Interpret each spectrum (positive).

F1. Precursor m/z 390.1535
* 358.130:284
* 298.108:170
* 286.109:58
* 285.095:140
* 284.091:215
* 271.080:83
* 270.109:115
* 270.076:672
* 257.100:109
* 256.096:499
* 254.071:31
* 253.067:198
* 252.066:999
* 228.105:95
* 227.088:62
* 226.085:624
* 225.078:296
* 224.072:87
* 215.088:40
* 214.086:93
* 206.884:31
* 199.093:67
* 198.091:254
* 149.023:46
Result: Likely formula C20H23NO7 ([M+H]+, ion C20H24NO7+). tR 188 s.
Fragment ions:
- 149.023: C8H5O3+
- 198.091: C13H12NO+
- 214.086: C13H12NO2+
- 225.078: C14H11NO2+•
- 226.085: C14H12NO2+
- 256.096: C15H14NO3+
- 270.076: C15H12NO4+
- 270.109: C13H18O6+•
- 284.091: C16H14NO4+
- 298.108: C17H16NO4+ loss of C3H8O3

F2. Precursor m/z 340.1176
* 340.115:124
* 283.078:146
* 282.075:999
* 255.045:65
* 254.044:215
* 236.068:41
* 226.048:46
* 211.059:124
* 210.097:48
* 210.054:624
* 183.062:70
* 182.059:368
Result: Tentative composition C19H18NO5+. tR 191 s.
Fragment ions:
- 182.059: C12H8NO+
- 210.054: C13H8NO2+
- 254.044: C14H8NO4+ loss of C5H10O
- 282.075: C16H12NO4+ loss of C3H6O
- 340.115: precursor

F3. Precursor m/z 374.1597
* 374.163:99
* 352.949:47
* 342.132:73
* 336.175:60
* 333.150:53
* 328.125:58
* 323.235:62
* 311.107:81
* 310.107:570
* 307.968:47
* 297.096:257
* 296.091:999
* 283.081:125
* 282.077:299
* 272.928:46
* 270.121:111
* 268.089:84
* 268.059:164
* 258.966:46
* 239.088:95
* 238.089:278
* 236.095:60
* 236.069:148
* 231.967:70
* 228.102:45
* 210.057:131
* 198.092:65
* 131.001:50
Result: Tentative composition C20H24NO6+. A better scan would help confirm this. tR 198 s.
Fragment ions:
- 228.102: C14H14NO2+
- 236.069: C12H12O5+•
- 296.091: C17H14NO4+ loss of C3H10O2
- 310.107: C18H16NO4+ loss of C2H8O2
- 342.132: C19H20NO5+ loss of CH4O
- 374.163: precursor

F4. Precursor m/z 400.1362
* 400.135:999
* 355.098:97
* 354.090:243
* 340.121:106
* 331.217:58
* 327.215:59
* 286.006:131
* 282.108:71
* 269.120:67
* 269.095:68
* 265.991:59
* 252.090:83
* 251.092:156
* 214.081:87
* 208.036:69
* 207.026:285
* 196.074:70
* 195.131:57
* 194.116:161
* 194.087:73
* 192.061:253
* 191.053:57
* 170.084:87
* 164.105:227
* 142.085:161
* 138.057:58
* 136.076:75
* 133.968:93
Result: Tentative composition C19H23NNaO7+. Another ion of the same compound would help confirm this. tR 217 s.

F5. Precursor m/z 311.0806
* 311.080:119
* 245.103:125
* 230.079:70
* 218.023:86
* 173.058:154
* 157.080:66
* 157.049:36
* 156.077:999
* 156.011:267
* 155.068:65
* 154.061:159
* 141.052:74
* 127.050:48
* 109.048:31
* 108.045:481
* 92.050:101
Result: [M+H]+ of C12H14N4O4S, probably Sulfadimethoxine, COc1cc(NS(=O)(=O)c2ccc(N)cc2)nc(OC)n1. tR 231 s.
Fragment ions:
- 92.050: C6H6N+ (piece *c1ccc(N)cc1)
- 108.045: C6H6NO+
- 127.050: C5H7N2O2+
- 154.061: C6H8N3O2+ (piece *Nc1cc(OC)nc(OC)n1)
- 156.011: C6H6NO2S+ (piece *S(=O)(=O)c1ccc(N)cc1)
- 156.077: C6H10N3O2+ (piece *Nc1cc(OC)nc(OC)n1)
- 173.058: C9H7N3O+•
- 218.023: C6H8N3O4S+ (piece *S(=O)(=O)Nc1cc(OC)nc(OC)n1)
- 245.103: C12H13N4O2+ loss of H2O2S
- 311.080: precursor
Ranked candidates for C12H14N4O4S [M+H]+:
- 0.79 Sulfadimethoxine, COc1cc(NS(=O)(=O)c2ccc(N)cc2)nc(OC)n1
- 0.09 sulphamoprine, COc1cc(OC)nc(NS(=O)(=O)c2ccc(N)cc2)n1
- 0.05 Sulfadoxine, COc1ncnc(NS(=O)(=O)c2ccc(N)cc2)c1OC
- 0.07 other

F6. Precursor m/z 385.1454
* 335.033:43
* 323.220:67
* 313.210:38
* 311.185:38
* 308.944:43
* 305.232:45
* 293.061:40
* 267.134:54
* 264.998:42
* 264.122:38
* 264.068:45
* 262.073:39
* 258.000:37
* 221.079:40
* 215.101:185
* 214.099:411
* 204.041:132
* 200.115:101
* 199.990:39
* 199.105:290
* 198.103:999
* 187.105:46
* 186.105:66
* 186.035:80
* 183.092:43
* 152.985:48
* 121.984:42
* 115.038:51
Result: Likely formula C18H20N6O2S ([M+H]+, ion C18H21N6O2S+). A better scan would help confirm this. tR 267 s.
Fragment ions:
- 198.103: C12H12N3+
- 200.115: C7H14N5O2+
- 267.134: C14H15N6+
Ranked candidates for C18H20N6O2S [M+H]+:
- 0.12 Cc1cc(C)nc(Nc2ccc(S(=O)(=O)Nc3nc(C)cc(C)n3)cc2)n1 (in silico)
- 0.88 other

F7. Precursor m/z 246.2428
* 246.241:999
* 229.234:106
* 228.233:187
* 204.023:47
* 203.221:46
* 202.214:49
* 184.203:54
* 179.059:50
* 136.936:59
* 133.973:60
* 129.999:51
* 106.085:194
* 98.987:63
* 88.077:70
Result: The ion is C14H32NO2+. A better scan would help confirm this. tR 270 s.

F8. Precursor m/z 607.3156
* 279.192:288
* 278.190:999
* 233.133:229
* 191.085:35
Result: Tentative composition C33H43N4O7+. A better scan would help confirm this. tR 273 s.
Fragment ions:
- 233.133: C18H17+
- 278.190: C20H24N+

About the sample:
MS platform: impact
Run type: standard
Material: standard mix (sulfamethazine, sulfadimethoxine)
Method: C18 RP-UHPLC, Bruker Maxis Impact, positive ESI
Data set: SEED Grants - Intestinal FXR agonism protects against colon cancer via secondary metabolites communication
